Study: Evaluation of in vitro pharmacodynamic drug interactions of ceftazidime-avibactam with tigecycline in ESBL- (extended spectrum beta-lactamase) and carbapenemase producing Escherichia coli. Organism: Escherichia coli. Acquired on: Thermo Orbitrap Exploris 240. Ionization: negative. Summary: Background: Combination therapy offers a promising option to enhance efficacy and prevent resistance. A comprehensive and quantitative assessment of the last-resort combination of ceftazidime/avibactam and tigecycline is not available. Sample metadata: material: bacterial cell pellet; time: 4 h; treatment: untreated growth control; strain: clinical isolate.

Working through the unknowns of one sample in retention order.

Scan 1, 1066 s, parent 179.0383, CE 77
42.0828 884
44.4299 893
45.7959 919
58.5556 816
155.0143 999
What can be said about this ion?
Tentative composition C6H11O4S-. A better scan would help confirm this. Some main peaks are unassigned, so the spectrum may be mixed.

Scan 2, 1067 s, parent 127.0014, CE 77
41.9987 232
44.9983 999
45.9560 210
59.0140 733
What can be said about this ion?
Likely salt cluster ion: C3H4O4Na-. Estimated probability 0.97.

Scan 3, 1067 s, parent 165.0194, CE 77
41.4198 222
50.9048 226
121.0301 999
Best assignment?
Ion C8H5O4-, likely [M-H]- of C8H6O4; structure open. A better scan would help confirm this. Estimated probability 0.88.
Fragment ions: 121.0301 C7H5O2- loss of CO2

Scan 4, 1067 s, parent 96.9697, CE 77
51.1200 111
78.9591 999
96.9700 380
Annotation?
Tentative composition CH2ClO3-. A better scan would help confirm this. Estimated probability 0.87.
Possible structures for CH3ClO3 [M-H]- (probability): chloromethanetriol, OC(O)(O)Cl 22%; none of these 78%
Fragment ions: 96.9700 CH2ClO3- (precursor); 78.9591 CClO2- loss of H2O

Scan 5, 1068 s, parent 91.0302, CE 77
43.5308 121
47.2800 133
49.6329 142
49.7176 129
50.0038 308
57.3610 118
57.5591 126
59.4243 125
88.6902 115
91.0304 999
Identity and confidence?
Composition C5H3N2-; not identified further. A better scan would help confirm this.

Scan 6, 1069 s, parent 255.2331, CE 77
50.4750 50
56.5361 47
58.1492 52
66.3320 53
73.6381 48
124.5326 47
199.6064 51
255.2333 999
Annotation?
Composition C16H31O2-; not identified further. A better scan would help confirm this.

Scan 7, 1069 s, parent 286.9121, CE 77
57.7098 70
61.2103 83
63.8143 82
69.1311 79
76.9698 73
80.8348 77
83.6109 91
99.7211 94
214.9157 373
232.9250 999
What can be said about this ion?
Likely inorganic or metal-containing ion. A better scan would help confirm this. Estimated probability 0.78.

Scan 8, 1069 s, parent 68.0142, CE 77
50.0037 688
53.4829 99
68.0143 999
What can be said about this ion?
Ion C3H2NO-, likely [M-H]- of C3H3NO; structure open. A better scan would help confirm this. Estimated probability 0.85.
Fragment ions: 68.0143 C3H2NO- (precursor); 50.0037 C3N- loss of H2O

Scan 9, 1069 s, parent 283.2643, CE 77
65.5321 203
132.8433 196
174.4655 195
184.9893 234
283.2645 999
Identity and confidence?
Composition C18H35O2-; not identified further. A better scan would help confirm this.

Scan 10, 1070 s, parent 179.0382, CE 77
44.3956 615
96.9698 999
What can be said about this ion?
Tentative composition C6H11O4S-. A better scan would help confirm this. Some main peaks are unassigned, so the spectrum may be mixed.

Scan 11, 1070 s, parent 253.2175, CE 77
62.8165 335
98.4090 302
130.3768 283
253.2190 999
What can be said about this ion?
Composition C16H29O2-; not identified further. A better scan would help confirm this. The spectrum may be mixed.

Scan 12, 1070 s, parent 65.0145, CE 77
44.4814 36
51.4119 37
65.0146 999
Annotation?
Composition C3HN2-; not identified further. A better scan would help confirm this.

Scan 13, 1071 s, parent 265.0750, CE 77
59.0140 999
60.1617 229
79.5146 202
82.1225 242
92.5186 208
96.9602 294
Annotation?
Composition C10H17O6S-; not identified further. A better scan would help confirm this. Estimated probability 0.94.
Fragment ions: 96.9602 HO4S-; 59.0140 C2H3O2-

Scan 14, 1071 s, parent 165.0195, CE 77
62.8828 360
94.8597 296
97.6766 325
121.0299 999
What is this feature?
Ion C8H5O4-, likely [M-H]- of C8H6O4; structure open. A better scan would help confirm this. Estimated probability 0.92.
Fragment ions: 121.0299 C7H5O2- loss of CO2

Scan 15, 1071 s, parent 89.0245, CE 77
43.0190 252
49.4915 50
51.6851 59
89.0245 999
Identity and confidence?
Composition C3H5O3-; not identified further. A better scan would help confirm this. Estimated probability 0.98.
Fragment ions: 89.0245 C3H5O3- (precursor); 43.0190 C2H3O- loss of CH2O2

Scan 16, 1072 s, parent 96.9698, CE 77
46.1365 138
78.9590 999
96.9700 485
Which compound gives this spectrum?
Tentative composition CH2ClO3-. A better scan would help confirm this. Estimated probability 0.85.
Possible structures for CH3ClO3 [M-H]- (probability): chloromethanetriol, OC(O)(O)Cl 18%; none of these 82%
Fragment ions: 96.9700 CH2ClO3- (precursor); 78.9590 CClO2- loss of H2O

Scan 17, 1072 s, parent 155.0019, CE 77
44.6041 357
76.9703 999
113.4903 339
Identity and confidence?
Composition C3H7O5S-; not identified further. A better scan would help confirm this. Estimated probability 0.93.
Possible structures for C3H8O5S [M-H]- (probability): methyl 2,2-dihydroxyethanesulfonate, COS(=O)(=O)CC(O)O 12%; 2-hydroxypropan-2-yl hydrogen sulfate, CC(C)(O)OS(=O)(=O)O 4%; 2,3-dihydroxypropyl hydrogen sulfite, O=S(O)OCC(O)CO 3%; none of these 81%
Fragment ions: 76.9703 CHO2S- loss of C2H6O3

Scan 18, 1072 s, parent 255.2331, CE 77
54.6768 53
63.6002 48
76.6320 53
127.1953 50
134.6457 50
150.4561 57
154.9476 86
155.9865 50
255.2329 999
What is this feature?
Composition C16H31O2-; not identified further. A better scan would help confirm this.

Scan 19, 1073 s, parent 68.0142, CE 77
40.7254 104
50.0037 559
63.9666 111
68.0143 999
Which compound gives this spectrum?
Ion C3H2NO-, likely [M-H]- of C3H3NO; structure open. Estimated probability 0.91.
Fragment ions: 68.0143 C3H2NO- (precursor); 50.0037 C3N- loss of H2O

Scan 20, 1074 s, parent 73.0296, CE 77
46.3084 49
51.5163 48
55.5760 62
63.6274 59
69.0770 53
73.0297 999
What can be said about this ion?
Tentative composition C3H5O2-. A better scan would help confirm this.

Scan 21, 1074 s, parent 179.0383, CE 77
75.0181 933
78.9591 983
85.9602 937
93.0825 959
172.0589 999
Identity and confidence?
Tentative composition C6H11O4S-. This ion alone may not settle the call. Some main peaks are unassigned, so the spectrum may be mixed.

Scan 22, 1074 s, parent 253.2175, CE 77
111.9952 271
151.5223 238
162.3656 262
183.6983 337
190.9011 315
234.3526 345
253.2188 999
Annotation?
Composition C16H29O2-; not identified further. A better scan would help confirm this. Some main peaks are unassigned, so the spectrum may be mixed. The spectrum may be mixed.

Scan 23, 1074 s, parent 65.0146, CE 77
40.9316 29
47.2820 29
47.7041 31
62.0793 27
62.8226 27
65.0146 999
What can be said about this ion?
Composition C3HN2-; not identified further. A better scan would help confirm this.

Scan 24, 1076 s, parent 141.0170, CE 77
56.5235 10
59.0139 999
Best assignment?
Tentative composition C4H6NaO4-. This ion alone may not settle the call. Estimated probability 0.90.
Fragment ions: 59.0139 C2H3O2- loss of C2H3NaO2

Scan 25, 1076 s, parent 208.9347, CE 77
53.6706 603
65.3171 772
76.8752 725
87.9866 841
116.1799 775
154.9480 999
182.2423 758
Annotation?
Tentative composition C5H3Cl2N2OS-. Some main peaks are unassigned, so the spectrum may be mixed.

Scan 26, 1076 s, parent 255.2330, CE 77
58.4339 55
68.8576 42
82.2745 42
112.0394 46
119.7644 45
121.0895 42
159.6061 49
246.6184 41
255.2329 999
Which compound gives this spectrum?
Composition C16H31O2-; not identified further. A better scan would help confirm this.

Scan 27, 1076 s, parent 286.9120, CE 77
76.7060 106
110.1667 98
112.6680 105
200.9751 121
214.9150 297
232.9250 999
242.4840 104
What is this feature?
Likely inorganic or metal-containing ion. A better scan would help confirm this. Estimated probability 0.78.

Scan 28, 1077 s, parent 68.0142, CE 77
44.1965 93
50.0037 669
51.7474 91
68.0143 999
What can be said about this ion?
Ion C3H2NO-, likely [M-H]- of C3H3NO; structure open. A better scan would help confirm this. Estimated probability 0.85.
Fragment ions: 68.0143 C3H2NO- (precursor); 50.0037 C3N- loss of H2O

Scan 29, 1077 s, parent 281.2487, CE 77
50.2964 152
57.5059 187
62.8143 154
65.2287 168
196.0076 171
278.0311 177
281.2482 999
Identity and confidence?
Composition C18H33O2-; not identified further. A better scan would help confirm this. Some main peaks are unassigned, so the spectrum may be mixed.

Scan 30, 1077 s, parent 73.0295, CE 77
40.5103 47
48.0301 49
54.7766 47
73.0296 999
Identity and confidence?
Tentative composition C3H5O2-. A better scan would help confirm this.

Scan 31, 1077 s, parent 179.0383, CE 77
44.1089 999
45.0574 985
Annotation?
Tentative composition C6H11O4S-. This ion alone may not settle the call. Some main peaks are unassigned, so the spectrum may be mixed.

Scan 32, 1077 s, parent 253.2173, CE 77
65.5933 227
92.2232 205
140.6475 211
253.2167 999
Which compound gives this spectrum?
Composition C16H29O2-; not identified further. A better scan would help confirm this.

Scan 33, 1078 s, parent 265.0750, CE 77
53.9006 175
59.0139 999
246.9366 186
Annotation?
Ion C10H17O6S-, likely [M-H]- of C10H18O6S; structure open. A better scan would help confirm this. Estimated probability 0.73.
Fragment ions: 59.0139 C2H3O2-

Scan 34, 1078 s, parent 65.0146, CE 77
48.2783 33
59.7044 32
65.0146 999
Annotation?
Composition C3HN2-; not identified further. A better scan would help confirm this.
